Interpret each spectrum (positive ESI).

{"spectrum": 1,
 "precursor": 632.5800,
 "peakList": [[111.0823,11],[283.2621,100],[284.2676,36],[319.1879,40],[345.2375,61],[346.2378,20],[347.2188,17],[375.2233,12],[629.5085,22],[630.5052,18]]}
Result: The ion is C37H78NO6+. This scan alone may not settle the call. Observed at 12.5 min.

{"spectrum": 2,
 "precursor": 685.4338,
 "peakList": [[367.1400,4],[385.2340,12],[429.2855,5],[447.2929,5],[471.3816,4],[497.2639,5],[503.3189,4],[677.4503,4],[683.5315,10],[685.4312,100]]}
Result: The ion is C42H63NaO4P+. This ion alone may not settle the call. Observed at 12.6 min.

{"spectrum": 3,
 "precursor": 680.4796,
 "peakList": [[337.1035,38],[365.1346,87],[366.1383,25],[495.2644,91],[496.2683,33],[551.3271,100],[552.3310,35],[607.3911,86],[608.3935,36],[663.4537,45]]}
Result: [M+NH4]+ of C42H63O4P, probably Tris(2,4-di-tert-butylphenyl)phosphate, CC(C)(C)c1ccc(OP(=O)(Oc2ccc(C(C)(C)C)cc2C(C)(C)C)Oc2ccc(C(C)(C)C)cc2C(C)(C)C)c(C(C)(C)C)c1. Likely class: Organic phosphoric acids and derivatives. This scan alone may not settle the call. Estimated probability 0.75. Observed at 12.6 min.
Chance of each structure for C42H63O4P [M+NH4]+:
- Tris(2,4-di-tert-butylphenyl)phosphate, CC(C)(C)c1ccc(OP(=O)(Oc2ccc(C(C)(C)C)cc2C(C)(C)C)Oc2ccc(C(C)(C)C)cc2C(C)(C)C)c(C(C)(C)C)c1 75%
- not listed 25%
Assigned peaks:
- 495.2644 C30H40O4P+
- 551.3271 C34H48O4P+
- 607.3911 C38H56O4P+ (C4H11N lost)
- 663.4537 C42H64O4P+ (NH3 lost)

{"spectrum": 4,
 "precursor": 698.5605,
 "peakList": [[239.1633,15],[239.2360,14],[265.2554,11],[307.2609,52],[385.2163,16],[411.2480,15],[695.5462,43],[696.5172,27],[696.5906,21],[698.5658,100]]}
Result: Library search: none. Formula: undetermined. Observed at 12.7 min.

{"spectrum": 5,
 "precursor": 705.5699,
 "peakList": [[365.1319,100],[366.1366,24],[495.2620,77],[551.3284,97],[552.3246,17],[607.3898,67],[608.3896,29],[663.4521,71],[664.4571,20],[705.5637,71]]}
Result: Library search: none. Formula: undetermined. Observed at 12.7 min.

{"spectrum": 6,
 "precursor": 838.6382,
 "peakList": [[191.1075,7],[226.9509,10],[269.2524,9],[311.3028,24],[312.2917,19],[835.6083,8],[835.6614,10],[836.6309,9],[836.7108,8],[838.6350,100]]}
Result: Ion formula probably C46H89NNaO10+. This ion alone may not settle the call. Observed at 12.7 min.

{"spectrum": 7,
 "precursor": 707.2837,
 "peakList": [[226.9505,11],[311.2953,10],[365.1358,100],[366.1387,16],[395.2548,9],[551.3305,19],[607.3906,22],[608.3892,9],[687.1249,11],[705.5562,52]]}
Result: Ion formula probably C40H44NaO10+. This scan alone may not settle the call. Observed at 12.8 min.

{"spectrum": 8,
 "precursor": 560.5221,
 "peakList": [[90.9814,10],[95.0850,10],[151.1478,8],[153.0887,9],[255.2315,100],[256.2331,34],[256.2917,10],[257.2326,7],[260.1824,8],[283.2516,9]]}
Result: C33H70NO5+; most likely C33H66O5 as [M+NH4]+. No structure assigned. This scan alone may not settle the call. Estimated probability 0.75. Observed at 12.8 min.
Assigned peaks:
- 95.0850 C7H11+
- 151.1478 C11H19+
- 255.2315 C16H31O2+

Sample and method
Organism or sample type: Homo sapiens
Acquired on: maXis
Study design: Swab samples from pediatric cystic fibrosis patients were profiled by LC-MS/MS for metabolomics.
Clinical group: pediatric cystic fibrosis
Method: maXis LC-MS/MS
Dataset: Pediatric CF samples
Keywords: Cystic fibrosis, pediatric
